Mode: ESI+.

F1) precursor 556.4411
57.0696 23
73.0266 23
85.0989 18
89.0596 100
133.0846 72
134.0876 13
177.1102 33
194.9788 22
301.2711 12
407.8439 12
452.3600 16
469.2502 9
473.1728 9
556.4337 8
Likely formula C28H58O9 ([M+NH4]+, ion C28H62NO9+). tR 253 s.

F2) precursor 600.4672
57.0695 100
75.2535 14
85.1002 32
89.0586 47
[M+NH4]+ of C30H62O10; a weak lead is Polidocanol, CCCCCCCCCCCCOCCOCCOCCOCCOCCOCCOCCOCCOCCO or something close to it. Class: Organooxygen compounds. Estimated probability 0.67. tR 255 s.
Chance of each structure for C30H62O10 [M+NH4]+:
  Polidocanol, CCCCCCCCCCCCOCCOCCOCCOCCOCCOCCOCCOCCOCCO (0.49)
  CCCCCCCCCCCCC(O)COCCOCCOCCOCCOCCOCCOCCOCCO (0.04)
  something else (0.47)
Peak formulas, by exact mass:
  m/z 85.1002 C6H13+
  m/z 57.0695 C4H9+

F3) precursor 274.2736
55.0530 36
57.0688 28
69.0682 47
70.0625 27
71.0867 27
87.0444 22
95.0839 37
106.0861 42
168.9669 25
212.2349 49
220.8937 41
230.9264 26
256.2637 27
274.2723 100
Tentative composition C16H36NO2+. Much of the strong signal is not assigned to this ion. tR 266 s.

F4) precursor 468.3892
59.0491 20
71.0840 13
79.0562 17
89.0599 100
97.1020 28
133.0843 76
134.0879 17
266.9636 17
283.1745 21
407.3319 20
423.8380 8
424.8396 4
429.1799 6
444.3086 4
[M+NH4]+ of C24H50O7; a weak lead is Hexaethylene glycol monododecyl ether, CCCCCCCCCCCCOCCOCCOCCOCCOCCOCCO or something close to it. Class: Organooxygen compounds. This scan alone may not settle the call. Estimated probability 0.50. tR 269 s.
Chance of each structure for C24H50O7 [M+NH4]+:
  Hexaethylene glycol monododecyl ether, CCCCCCCCCCCCOCCOCCOCCOCCOCCOCCO (0.50)
  something else (0.50)
Peak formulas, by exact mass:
  m/z 283.1745 C12H27O7+
  m/z 97.1020 C7H13+
  m/z 59.0491 C3H7O+

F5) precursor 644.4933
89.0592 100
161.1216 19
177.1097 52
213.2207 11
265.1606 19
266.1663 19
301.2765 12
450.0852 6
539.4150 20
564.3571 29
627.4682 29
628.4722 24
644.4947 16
Likely formula C32H66O11 ([M+NH4]+, ion C32H70NO11+). Estimated probability 0.74. tR 270 s.
Chance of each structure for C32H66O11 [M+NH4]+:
  CCCCCCCCCCCCOCCOCCOCCOCCOCCOCCOCCOCCOCCOCCO (0.46)
  something else (0.54)
Peak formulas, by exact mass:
  m/z 644.4947 precursor
  m/z 627.4682 C32H67O11+ (NH3 lost)
  m/z 539.4150 C28H59O9+
  m/z 301.2765 C21H35N+•
  m/z 266.1663 C19H22O+•
  m/z 213.2207 C14H29O+
  m/z 89.0592 C4H9O2+

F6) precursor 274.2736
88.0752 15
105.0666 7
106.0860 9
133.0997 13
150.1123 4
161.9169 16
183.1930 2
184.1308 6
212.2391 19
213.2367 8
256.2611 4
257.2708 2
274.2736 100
Tentative composition C16H36NO2+. tR 297 s.

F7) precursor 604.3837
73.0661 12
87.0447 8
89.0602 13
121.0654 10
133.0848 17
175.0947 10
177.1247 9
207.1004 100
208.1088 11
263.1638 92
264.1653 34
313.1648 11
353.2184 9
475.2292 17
Likely Cc1cc(CCC(=O)OCCOCCOCCOC(=O)CCc2cc(C)c(O)c(C(C)(C)C)c2)cc(C(C)(C)C)c1O (C34H50O8, [M+NH4]+). Class: Benzene and substituted derivatives. Estimated probability 0.71. tR 302 s.
Chance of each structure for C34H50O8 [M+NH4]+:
  Cc1cc(CCC(=O)OCCOCCOCCOC(=O)CCc2cc(C)c(O)c(C(C)(C)C)c2)cc(C(C)(C)C)c1O (0.71)
  Cc1cc(O)c(C(C)(C)C)cc1CCC(=O)OCCOCCOCCOC(=O)CCc1cc(C(C)(C)C)c(O)cc1C (0.05)
  something else (0.24)
Peak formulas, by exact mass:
  m/z 353.2184 C16H33O8+
  m/z 313.1648 C16H25O6+
  m/z 263.1638 C16H23O3+ from *CCOC(=O)CCc1cc(C)c(O)c(C(C)(C)C)c1
  m/z 208.1088 C12H16O3+•
  m/z 207.1004 C12H15O3+
  m/z 121.0654 C8H9O+
  m/z 87.0447 C4H7O2+

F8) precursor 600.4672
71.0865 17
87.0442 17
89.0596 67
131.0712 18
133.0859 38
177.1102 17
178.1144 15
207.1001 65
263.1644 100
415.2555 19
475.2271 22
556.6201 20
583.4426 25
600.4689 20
[M+NH4]+ of C30H62O10; a weak lead is Polidocanol, CCCCCCCCCCCCOCCOCCOCCOCCOCCOCCOCCOCCOCCO or something close to it. Class: Organooxygen compounds. This scan alone may not settle the call. Estimated probability 0.58. tR 308 s.
Chance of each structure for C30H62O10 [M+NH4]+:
  Polidocanol, CCCCCCCCCCCCOCCOCCOCCOCCOCCOCCOCCOCCOCCO (0.58)
  CCCCCCCOCCOCCOCCOCCOCCOCCOCCOCCOCCOCCCCC (0.11)
  something else (0.31)
Peak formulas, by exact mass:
  m/z 600.4689 precursor
  m/z 583.4426 C30H63O10+ (NH3 lost)
  m/z 415.2555 C18H39O10+
  m/z 263.1644 C16H23O3+
  m/z 133.0859 C6H13O3+
  m/z 131.0712 C6H11O3+
  m/z 89.0596 C4H9O2+
  m/z 87.0442 C4H7O2+

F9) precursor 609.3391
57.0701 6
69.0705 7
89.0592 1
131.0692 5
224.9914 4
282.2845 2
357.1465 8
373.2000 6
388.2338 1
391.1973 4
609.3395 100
Tentative composition C34H50NaO8+. This scan alone may not settle the call. Estimated probability 0.75. tR 314 s.
Peak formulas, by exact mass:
  m/z 609.3395 precursor
  m/z 131.0692 C6H11O3+
  m/z 69.0705 C5H9+
  m/z 57.0701 C4H9+

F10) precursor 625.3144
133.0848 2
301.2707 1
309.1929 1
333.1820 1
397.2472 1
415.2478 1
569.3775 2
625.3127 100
Tentative composition C34H50KO8+. Another ion of the same compound would help confirm this. tR 319 s.

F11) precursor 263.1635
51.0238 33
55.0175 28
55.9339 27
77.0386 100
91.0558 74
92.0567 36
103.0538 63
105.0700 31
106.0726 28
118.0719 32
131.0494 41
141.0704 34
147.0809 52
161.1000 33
Tentative composition C16H23O3+. Estimated probability 0.85. tR 321 s.
Peak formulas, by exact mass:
  m/z 147.0809 C10H11O+
  m/z 141.0704 C11H9+
  m/z 131.0494 C9H7O+
  m/z 105.0700 C8H9+
  m/z 103.0538 C8H7+
  m/z 77.0386 C6H5+
  m/z 55.0175 C3H3O+
  m/z 51.0238 C4H3+

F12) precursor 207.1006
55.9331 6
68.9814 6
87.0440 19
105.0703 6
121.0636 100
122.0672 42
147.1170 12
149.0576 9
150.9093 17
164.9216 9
Tentative composition C12H15O3+. This scan alone may not settle the call. tR 321 s.

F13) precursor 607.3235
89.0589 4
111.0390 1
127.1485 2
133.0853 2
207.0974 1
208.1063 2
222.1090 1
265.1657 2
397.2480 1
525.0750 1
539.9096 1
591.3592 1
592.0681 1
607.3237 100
[M+Na]+ of C34H48O8; a weak lead is Cc1cc(CCC(=O)OCCOCCOCCOC(=O)CCc2cc(C)c3c(c2)C(C)(C)C3O)cc(C(C)(C)C)c1O or something close to it. Another ion of the same compound would help confirm this. Estimated probability 0.50. tR 324 s.
Peak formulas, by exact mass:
  m/z 607.3237 precursor
  m/z 397.2480 C27H34NaO+
  m/z 265.1657 C12H25O6+
  m/z 127.1485 C9H19+

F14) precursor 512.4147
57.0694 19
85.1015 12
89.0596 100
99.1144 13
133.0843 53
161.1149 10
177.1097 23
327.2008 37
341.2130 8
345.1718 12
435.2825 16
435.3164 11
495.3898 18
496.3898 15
Likely formula C26H54O8 ([M+NH4]+, ion C26H58NO8+). Estimated probability 0.74. tR 326 s.
Chance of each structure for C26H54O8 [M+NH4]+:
  Dodecylheptaglycol, CCCCCCCCCCCCOCCOCCOCCOCCOCCOCCOCCO (0.38)
  something else (0.62)
Peak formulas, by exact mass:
  m/z 495.3898 C26H55O8+ (NH3 lost)
  m/z 327.2008 C14H31O8+
  m/z 89.0596 C4H9O2+
  m/z 85.1015 C6H13+
  m/z 57.0694 C4H9+

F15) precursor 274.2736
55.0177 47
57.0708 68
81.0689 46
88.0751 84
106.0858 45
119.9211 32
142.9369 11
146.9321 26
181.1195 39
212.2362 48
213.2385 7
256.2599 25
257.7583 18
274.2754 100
[M+H]+ of C16H35NO2; a weak lead is Lauryldiethanolamine, CCCCCCCCCCCCN(CCO)CCO or something close to it. Estimated probability 0.61. tR 327 s.
Chance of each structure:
  Lauryldiethanolamine, CCCCCCCCCCCCN(CCO)CCO as [M+H]+ (0.44)
  Palmitic acid, CCCCCCCCCCCCCCCC(=O)O as [M+NH4]+ (0.15)
  Methyl pentadecanoate, CCCCCCCCCCCCCCC(=O)OC as [M+NH4]+ (0.05)
  something else (0.36)
Peak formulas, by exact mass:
  m/z 274.2754 precursor
  m/z 212.2362 C14H30N+ (C2H6O2 lost)
  m/z 106.0858 C4H12NO2+
  m/z 88.0751 C4H10NO+
  m/z 81.0689 C6H9+
  m/z 57.0708 C4H9+
  m/z 55.0177 C3H3O+

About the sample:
Organism: Tunicata
Acquired on: 6545 Q-TOF LC/MS
Preparation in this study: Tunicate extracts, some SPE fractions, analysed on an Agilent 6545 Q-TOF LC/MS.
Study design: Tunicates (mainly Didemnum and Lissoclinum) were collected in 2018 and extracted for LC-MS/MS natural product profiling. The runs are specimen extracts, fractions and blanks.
Method: Agilent 6545 Q-TOF LC/MS
Material: tunicate
Project: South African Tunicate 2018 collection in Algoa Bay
